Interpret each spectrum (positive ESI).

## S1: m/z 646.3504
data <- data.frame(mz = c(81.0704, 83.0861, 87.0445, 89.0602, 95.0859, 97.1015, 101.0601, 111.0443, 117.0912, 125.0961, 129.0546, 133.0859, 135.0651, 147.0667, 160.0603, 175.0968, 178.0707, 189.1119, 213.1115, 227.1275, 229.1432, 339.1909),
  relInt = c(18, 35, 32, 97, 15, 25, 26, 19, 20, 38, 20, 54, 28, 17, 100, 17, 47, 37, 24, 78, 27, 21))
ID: By mass alone: 117.0912 C6H13O2+, 111.0443 C6H7O2+, 101.0601 C5H9O2+, 97.1015 C7H13+, 95.0859 C7H11+, 89.0602 C4H9O2+, 87.0445 C4H7O2+, 83.0861 C6H11+, 81.0704 C6H9+. Formula candidates: C35H53NO8P+, score 0.15. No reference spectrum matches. RT = 4.5 min

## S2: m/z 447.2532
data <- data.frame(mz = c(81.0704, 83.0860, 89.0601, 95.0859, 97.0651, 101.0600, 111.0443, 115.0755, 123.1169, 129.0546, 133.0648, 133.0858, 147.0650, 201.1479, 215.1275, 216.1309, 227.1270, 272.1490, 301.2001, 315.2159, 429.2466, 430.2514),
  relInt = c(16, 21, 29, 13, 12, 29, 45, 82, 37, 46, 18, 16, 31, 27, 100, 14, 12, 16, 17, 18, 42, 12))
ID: By mass alone: 123.1169 C9H15+, 115.0755 C6H11O2+, 111.0443 C6H7O2+, 101.0600 C5H9O2+, 97.0651 C6H9O+, 95.0859 C7H11+, 89.0601 C4H9O2+, 83.0860 C6H11+, 81.0704 C6H9+. No formula scored well. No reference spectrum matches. RT = 4.5 min

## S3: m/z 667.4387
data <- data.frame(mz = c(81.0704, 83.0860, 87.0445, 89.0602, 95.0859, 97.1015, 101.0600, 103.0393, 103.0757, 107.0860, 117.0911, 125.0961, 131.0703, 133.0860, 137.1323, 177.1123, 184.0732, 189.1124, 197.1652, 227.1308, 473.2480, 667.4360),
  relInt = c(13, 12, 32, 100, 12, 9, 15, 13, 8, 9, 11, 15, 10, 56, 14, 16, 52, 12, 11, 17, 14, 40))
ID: By mass alone: 137.1323 C10H17+, 107.0860 C8H11+, 103.0757 C5H11O2+, 103.0393 C4H7O3+, 101.0600 C5H9O2+, 97.1015 C7H13+, 95.0859 C7H11+, 89.0602 C4H9O2+, 87.0445 C4H7O2+, 83.0860 C6H11+, 81.0704 C6H9+. No formula scored well. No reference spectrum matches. RT = 4.6 min

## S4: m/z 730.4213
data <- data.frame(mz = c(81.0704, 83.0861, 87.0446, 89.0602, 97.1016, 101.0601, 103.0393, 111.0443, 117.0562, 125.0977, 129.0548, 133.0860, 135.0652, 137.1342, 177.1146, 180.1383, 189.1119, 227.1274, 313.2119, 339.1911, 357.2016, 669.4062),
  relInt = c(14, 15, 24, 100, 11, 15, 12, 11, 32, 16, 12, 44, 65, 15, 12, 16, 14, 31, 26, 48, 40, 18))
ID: By mass alone: 111.0443 C6H7O2+, 103.0393 C4H7O3+, 101.0601 C5H9O2+, 97.1016 C7H13+, 89.0602 C4H9O2+, 87.0446 C4H7O2+, 83.0861 C6H11+, 81.0704 C6H9+. No formula scored well. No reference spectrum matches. RT = 4.7 min

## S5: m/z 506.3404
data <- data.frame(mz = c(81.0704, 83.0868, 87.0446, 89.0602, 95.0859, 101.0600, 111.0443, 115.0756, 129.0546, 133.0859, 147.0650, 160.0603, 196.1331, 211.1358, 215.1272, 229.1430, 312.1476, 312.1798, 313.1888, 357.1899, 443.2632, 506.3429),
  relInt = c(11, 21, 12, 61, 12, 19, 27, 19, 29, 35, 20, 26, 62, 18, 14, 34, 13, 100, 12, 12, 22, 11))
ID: By mass alone: 115.0756 C6H11O2+, 111.0443 C6H7O2+, 101.0600 C5H9O2+, 95.0859 C7H11+, 89.0602 C4H9O2+, 87.0446 C4H7O2+, 81.0704 C6H9+. No formula scored well. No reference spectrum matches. RT = 4.7 min

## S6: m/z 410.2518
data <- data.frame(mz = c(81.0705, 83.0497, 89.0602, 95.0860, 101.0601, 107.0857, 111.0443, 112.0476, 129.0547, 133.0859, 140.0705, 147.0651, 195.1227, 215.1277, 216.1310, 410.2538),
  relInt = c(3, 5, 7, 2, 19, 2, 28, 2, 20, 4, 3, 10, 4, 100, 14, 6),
  assignment = c(NA, "C5H7O+", NA, NA, "C5H9O2+", NA, "C6H7O2+", NA, "C6H9O3+", NA, NA, "C6H11O4+", "C8H19O5+", "C11H19O4+", NA, "precursor"))
ID: C22H36NO6+; most likely C22H32O6 as [M+NH4]+. No structure assigned. RT = 4.8 min

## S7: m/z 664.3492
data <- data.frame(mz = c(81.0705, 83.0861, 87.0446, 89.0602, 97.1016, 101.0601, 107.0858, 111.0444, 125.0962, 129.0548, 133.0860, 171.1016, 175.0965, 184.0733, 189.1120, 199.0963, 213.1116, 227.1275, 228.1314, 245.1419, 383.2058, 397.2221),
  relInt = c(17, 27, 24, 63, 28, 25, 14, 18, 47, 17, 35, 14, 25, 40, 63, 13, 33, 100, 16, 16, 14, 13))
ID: By mass alone: 111.0444 C6H7O2+, 107.0858 C8H11+, 101.0601 C5H9O2+, 97.1016 C7H13+, 89.0602 C4H9O2+, 87.0446 C4H7O2+, 83.0861 C6H11+, 81.0705 C6H9+. Formula candidates: C38H50NO9+, score 0.13. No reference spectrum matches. RT = 4.9 min

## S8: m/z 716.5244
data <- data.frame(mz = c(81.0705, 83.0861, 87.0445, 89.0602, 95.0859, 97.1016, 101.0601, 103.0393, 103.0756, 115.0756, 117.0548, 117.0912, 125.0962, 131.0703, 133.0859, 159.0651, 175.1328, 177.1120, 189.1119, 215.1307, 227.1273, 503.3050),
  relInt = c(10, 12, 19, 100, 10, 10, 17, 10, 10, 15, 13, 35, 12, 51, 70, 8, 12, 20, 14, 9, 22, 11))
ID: By mass alone: 117.0912 C6H13O2+, 117.0548 C5H9O3+, 115.0756 C6H11O2+, 103.0756 C5H11O2+, 103.0393 C4H7O3+, 101.0601 C5H9O2+, 97.1016 C7H13+, 95.0859 C7H11+, 89.0602 C4H9O2+, 87.0445 C4H7O2+, 83.0861 C6H11+, 81.0705 C6H9+. Formula candidates: C39H75NO8P+, score 0.25. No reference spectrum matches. RT = 4.9 min

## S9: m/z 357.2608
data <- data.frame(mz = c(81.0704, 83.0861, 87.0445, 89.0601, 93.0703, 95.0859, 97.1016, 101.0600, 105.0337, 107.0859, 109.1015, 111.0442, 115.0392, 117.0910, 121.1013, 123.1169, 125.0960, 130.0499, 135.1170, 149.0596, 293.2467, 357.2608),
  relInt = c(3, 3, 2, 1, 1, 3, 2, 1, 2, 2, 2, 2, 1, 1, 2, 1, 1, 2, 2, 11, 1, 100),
  assignment = c("C6H9+", "C6H11+", "C4H7O2+", NA, "C7H9+", "C7H11+", "C7H13+", "C5H9O2+", NA, "C8H11+", "C8H13+", "C6H7O2+", "C5H7O3+", "C6H13O2+", "C9H13+", "C9H15+", "C8H13O+", NA, "C10H15+", NA, "C17H34NaO2+ (CH2O2 + H2O lost)", "precursor"))
ID: Best ion formula, uncertain: C18H38NaO5+. This ion alone may not settle the call. RT = 5.1 min

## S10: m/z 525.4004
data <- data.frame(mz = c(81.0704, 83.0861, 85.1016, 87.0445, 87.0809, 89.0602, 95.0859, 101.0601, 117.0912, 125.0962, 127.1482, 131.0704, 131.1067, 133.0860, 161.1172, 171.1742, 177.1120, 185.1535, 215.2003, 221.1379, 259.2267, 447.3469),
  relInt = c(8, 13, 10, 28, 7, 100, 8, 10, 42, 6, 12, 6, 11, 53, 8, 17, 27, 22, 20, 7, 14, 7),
  assignment = c("C6H9+", "C6H11+", "C6H13+", "C4H7O2+", "C5H11O+", "C4H9O2+", "C7H11+", "C5H9O2+", "C6H13O2+", "C8H13O+", "C9H19+", "C6H11O3+", "C7H15O2+", NA, "C8H17O3+", "C11H23O+", NA, "C11H21O2+", "C13H27O2+", "C10H21O5+", "C15H31O3+", NA))
ID: Best ion formula, uncertain: C27H57O9+. This ion alone may not settle the call. RT = 5.2 min

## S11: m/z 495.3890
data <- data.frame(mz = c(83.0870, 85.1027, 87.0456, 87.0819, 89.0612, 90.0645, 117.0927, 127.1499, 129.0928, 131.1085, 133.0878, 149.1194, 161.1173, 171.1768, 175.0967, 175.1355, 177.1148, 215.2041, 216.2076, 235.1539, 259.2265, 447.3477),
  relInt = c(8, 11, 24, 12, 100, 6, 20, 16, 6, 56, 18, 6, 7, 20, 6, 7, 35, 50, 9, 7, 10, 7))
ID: The ion is C26H55O8+. This scan alone may not settle the call. Much of the strong signal is not assigned to this ion. RT = 5.3 min

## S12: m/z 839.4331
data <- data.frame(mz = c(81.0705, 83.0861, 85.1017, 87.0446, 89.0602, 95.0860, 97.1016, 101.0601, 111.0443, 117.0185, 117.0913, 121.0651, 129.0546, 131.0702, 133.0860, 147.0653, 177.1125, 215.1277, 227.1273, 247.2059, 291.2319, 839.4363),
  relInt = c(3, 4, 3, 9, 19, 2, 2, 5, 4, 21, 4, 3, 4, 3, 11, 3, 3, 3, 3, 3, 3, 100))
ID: By mass alone: 121.0651 C8H9O+, 117.0913 C6H13O2+, 111.0443 C6H7O2+, 101.0601 C5H9O2+, 97.1016 C7H13+, 95.0860 C7H11+, 89.0602 C4H9O2+, 87.0446 C4H7O2+, 85.1017 C6H13+, 83.0861 C6H11+, 81.0705 C6H9+. No formula scored well. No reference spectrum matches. RT = 5.3 min

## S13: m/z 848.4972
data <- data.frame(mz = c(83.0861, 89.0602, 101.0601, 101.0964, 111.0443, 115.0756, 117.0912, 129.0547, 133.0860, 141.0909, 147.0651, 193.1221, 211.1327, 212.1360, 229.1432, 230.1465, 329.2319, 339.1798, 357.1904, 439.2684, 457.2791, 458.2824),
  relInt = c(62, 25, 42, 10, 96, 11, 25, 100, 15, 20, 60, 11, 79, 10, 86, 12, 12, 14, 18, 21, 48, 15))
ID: By mass alone: 117.0912 C6H13O2+, 115.0756 C6H11O2+, 111.0443 C6H7O2+, 101.0964 C6H13O+, 101.0601 C5H9O2+, 89.0602 C4H9O2+, 83.0861 C6H11+. No formula scored well. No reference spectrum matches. RT = 5.3 min

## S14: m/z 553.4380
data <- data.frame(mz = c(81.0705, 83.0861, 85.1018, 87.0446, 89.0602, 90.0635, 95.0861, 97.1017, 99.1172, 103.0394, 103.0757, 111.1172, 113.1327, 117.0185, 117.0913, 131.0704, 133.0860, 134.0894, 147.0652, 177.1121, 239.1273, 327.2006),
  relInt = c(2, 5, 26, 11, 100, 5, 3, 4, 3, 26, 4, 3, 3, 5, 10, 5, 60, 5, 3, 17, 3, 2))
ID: By mass alone: 117.0913 C6H13O2+, 103.0394 C4H7O3+, 89.0602 C4H9O2+, 87.0446 C4H7O2+, 85.1018 C6H13+. No formula scored well. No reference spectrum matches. RT = 5.5 min

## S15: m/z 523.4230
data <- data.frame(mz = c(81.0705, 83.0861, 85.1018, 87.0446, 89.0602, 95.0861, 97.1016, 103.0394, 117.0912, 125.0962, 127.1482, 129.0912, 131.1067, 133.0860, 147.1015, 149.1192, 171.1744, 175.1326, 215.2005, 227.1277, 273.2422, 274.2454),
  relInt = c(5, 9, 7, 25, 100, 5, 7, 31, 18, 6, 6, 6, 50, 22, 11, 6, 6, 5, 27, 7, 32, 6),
  assignment = c("C6H9+", "C6H11+", "C6H13+", "C4H7O2+", NA, "C7H11+", "C7H13+", "C4H7O3+", "C6H13O2+", "C8H13O+", "C9H19+", "C7H13O2+", "C7H15O2+", NA, "C7H15O3+", NA, "C11H23O+", "C9H19O3+", "C13H27O2+", "C12H19O4+", "C16H33O3+", NA))
ID: Best ion formula, uncertain: C28H59O8+. This ion alone may not settle the call. RT = 5.6 min

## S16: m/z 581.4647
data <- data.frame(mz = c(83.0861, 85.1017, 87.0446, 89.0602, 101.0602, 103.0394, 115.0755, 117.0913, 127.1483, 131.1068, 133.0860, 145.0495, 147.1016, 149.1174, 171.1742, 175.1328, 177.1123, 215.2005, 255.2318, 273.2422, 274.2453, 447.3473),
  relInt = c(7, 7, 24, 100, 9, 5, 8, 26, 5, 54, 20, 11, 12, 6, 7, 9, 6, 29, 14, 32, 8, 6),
  assignment = c("C6H11+", "C6H13+", "C4H7O2+", NA, "C5H9O2+", "C4H7O3+", "C6H11O2+", "C6H13O2+", "C9H19+", "C7H15O2+", NA, "C6H9O4+", "C7H15O3+", "C7H17O3+", "C11H23O+", "C9H19O3+", NA, "C13H27O2+", "C16H31O2+", "C16H33O3+", NA, NA))
ID: Best ion formula, uncertain: C31H65O9+. This scan alone may not settle the call. RT = 5.6 min

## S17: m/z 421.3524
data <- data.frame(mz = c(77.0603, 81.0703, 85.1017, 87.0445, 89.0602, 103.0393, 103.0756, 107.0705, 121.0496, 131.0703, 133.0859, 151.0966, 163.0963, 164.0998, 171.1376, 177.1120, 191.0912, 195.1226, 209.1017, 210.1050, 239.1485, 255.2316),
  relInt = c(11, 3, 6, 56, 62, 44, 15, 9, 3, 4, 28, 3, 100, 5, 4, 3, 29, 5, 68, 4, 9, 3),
  assignment = c("C3H9O2+", NA, "C6H13+", "C4H7O2+", NA, "C4H7O3+", "C5H11O2+", "C4H11O3+", NA, NA, NA, NA, "C7H15O4+", NA, NA, NA, "C8H15O5+", "C8H19O5+", "C8H17O6+", NA, "C10H23O6+", NA))
ID: C23H49O6+; most likely C23H48O6 as [M+H]+. No structure assigned. Likely class: Organooxygen compounds. This scan alone may not settle the call. RT = 5.7 min.
Ranked candidates for C23H48O6 [M+H]+: 2-[2-[2-[2-(2-tridecoxyethoxy)ethoxy]ethoxy]ethoxy]ethanol, CCCCCCCCCCCCCOCCOCCOCCOCCOCCO, p=25%; none of these, p=75%

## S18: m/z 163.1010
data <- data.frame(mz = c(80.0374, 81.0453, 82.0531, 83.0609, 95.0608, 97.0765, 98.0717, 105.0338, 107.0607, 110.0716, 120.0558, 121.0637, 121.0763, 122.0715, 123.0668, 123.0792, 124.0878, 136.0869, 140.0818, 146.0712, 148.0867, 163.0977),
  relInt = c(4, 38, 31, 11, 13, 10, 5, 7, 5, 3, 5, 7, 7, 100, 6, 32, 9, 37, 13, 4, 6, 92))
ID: No formula scored well. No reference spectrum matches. RT = 6.8 min

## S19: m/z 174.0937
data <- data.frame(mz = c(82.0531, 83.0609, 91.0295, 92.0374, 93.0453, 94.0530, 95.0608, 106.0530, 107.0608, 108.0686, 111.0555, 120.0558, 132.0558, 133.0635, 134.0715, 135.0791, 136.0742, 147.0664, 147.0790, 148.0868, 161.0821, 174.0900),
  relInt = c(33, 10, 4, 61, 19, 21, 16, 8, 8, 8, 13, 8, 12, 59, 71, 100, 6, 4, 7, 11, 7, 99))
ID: No formula scored well. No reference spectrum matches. RT = 6.8 min

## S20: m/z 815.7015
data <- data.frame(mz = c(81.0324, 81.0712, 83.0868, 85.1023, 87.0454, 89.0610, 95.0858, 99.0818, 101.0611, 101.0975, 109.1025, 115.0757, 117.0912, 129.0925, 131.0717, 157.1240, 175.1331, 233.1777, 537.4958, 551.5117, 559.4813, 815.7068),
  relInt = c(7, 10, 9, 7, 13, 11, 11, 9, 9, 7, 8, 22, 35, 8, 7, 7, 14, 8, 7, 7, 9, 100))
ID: By mass alone: 117.0912 C6H13O2+, 115.0757 C6H11O2+, 95.0858 C7H11+. No formula scored well. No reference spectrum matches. RT = 7.6 min

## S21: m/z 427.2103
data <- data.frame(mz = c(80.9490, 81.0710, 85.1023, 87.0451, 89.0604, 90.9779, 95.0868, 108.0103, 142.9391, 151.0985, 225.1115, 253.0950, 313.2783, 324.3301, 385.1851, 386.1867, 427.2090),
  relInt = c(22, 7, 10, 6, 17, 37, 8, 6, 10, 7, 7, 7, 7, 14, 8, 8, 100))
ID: By mass alone: 89.0604 C4H9O2+, 87.0451 C4H7O2+. No formula scored well. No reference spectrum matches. RT = 7.8 min

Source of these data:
Listed for the study as a whole: Homo sapiens, environmental samples
MS platform: Orbitrap (Q-Exactive)
Preparation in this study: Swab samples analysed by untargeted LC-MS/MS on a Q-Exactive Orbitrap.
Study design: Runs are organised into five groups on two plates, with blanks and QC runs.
Material: swab
